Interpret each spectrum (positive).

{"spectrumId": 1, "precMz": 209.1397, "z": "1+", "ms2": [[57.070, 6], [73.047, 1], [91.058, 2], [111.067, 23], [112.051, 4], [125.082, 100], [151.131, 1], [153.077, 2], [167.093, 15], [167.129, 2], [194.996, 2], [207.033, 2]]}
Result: Best ion formula, uncertain: C10H17N4O+. Retention 885 s.
Annotated peaks: 57.070 = C4H9+; 111.067 = C4H7N4+; 125.082 = C5H9N4+; 167.093 = C7H11N4O+

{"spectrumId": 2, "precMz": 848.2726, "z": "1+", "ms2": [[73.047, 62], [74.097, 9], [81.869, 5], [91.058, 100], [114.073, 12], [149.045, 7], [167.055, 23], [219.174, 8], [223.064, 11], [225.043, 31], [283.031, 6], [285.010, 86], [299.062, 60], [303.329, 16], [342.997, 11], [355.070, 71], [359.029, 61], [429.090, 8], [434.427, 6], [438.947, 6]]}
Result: Reads as siloxane background ion. Retention 710 s.

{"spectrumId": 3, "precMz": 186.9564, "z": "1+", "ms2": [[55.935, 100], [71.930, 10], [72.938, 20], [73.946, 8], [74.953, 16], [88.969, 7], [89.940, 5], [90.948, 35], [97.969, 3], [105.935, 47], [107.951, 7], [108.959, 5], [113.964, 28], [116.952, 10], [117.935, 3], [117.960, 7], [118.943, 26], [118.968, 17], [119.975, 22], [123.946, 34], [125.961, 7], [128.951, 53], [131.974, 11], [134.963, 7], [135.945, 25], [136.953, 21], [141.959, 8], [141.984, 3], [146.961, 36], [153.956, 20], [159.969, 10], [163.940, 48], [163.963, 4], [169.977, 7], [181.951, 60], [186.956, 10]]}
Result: Reads as inorganic or metal-containing ion. Retention 840 s.

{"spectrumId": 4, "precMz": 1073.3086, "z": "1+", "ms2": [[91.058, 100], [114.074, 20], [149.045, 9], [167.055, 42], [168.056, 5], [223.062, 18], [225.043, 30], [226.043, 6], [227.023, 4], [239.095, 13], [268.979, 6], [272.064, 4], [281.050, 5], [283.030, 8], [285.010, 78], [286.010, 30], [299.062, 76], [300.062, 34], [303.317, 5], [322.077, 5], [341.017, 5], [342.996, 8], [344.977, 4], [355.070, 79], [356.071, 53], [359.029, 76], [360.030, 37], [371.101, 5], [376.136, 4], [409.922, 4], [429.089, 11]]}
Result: Reads as siloxane background ion. Retention 756 s.

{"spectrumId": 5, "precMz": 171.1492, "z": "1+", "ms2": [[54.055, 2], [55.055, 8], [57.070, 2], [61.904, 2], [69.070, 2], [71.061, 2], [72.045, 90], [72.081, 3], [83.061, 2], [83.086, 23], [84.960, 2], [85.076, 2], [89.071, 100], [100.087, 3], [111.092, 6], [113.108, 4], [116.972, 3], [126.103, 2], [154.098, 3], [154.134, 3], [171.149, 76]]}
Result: Likely formula C9H18N2O ([M+H]+, ion C9H19N2O+). Retention 853 s.
Ranked candidates for C9H18N2O [M+H]+: 3-Cyclohexyl-1,1-dimethylurea, CN(C)C(=O)NC1CCCCC1 14%; none of these 86%
Annotated peaks: 55.055 = C4H7+; 72.045 = C3H6NO+; 83.086 = C6H11+; 89.071 = C3H9N2O+; 111.092 = C6H11N2+; 171.149 = precursor

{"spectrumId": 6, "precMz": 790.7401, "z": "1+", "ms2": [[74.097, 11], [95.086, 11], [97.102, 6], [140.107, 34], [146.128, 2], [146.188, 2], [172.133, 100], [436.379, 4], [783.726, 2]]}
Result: Fragments with one fitting formula: 172.133 C9H18NO2+, 140.107 C8H14NO+, 97.102 C7H13+, 95.086 C7H11+. No formula scored well. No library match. Retention 832 s.

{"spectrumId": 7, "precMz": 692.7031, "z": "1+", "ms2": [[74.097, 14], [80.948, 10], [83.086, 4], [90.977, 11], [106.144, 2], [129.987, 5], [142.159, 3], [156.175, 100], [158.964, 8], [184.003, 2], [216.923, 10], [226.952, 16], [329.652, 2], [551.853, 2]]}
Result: Fragments with one fitting formula: 156.175 C10H22N+, 74.097 C4H12N+. Formula candidates: C44H90N3O2+ (score 0.18, explains 41%). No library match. Retention 745 s.

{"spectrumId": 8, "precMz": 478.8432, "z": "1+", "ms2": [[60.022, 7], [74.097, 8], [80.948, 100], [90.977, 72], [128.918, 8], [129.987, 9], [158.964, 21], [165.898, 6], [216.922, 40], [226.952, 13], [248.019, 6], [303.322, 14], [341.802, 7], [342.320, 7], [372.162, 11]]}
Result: Reads as inorganic or metal-containing ion. Retention 783 s.

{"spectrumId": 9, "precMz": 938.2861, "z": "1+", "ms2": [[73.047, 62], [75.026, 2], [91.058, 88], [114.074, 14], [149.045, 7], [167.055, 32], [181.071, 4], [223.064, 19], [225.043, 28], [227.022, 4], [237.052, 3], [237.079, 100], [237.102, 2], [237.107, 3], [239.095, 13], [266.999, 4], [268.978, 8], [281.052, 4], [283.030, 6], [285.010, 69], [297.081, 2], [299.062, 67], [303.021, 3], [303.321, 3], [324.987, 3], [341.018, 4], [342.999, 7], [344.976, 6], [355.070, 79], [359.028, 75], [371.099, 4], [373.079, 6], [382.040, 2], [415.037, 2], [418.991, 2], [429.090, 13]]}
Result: Reads as siloxane background ion. Retention 714 s.

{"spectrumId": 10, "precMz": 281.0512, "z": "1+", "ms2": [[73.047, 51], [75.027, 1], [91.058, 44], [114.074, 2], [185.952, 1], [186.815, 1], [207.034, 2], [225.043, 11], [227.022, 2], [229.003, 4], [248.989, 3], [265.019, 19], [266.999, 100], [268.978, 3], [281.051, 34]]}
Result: Reads as siloxane background ion. Retention 951 s.

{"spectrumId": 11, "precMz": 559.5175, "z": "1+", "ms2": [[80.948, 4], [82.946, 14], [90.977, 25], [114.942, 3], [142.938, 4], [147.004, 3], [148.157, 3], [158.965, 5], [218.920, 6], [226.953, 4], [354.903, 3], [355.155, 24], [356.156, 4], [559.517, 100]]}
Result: Reads as inorganic or metal-containing ion. Retention 836 s.

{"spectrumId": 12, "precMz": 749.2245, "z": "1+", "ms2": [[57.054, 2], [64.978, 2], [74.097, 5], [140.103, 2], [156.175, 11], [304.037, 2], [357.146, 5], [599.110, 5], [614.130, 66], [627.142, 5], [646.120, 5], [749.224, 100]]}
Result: Fragments with one fitting formula: 156.175 C10H22N+, 74.097 C4H12N+. Formula candidates: C30H41N2O20+ (score 0.20, explains 71%). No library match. Retention 732 s.

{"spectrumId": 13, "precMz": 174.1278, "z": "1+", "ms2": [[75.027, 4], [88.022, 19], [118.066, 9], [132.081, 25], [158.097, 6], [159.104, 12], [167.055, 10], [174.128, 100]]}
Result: Tentatively 2,2,4-Trimethyl-1,2-dihydroquinoline, CC1=CC(C)(C)Nc2ccccc21 (C12H15N, [M+H]+). Retention 951 s.
Ranked candidates for C12H15N [M+H]+: 2,2,4-Trimethyl-1,2-dihydroquinoline, CC1=CC(C)(C)Nc2ccccc21 65%; none of these 35%
Annotated peaks: 118.066 = C8H8N+; 132.081 = C9H10N+; 158.097 = C11H12N+; 159.104 = C11H13N+•; 174.128 = precursor

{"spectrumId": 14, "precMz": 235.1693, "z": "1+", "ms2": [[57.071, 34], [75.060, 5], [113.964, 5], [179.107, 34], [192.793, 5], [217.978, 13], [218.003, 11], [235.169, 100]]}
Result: Tentatively 3,5-Ditert-butyl-4-hydroxybenzaldehyde, CC(C)(C)c1cc(C=O)cc(C(C)(C)C)c1O (C15H22O2, [M+H]+). Retention 842 s.
Ranked candidates for C15H22O2 [M+H]+: 3,5-Ditert-butyl-4-hydroxybenzaldehyde, CC(C)(C)c1cc(C=O)cc(C(C)(C)C)c1O 52%; 3,5-Di-tert-butylsalicylaldehyde, CC(C)(C)c1cc(C=O)c(O)c(C(C)(C)C)c1 5%; none of these 43%
Annotated peaks: 57.071 = C4H9+; 179.107 = C11H15O2+; 235.169 = precursor

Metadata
Source given for the study: environmental samples
Acquired on: Q Exactive HF
Preparation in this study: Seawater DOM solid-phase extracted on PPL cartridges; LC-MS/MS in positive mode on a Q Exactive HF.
Extract: PPL solid-phase extraction
Method: LC-MS/MS positive mode, Q Exactive HF
Setting: incubation experiment E1
Material: seawater dissolved organic matter
Project: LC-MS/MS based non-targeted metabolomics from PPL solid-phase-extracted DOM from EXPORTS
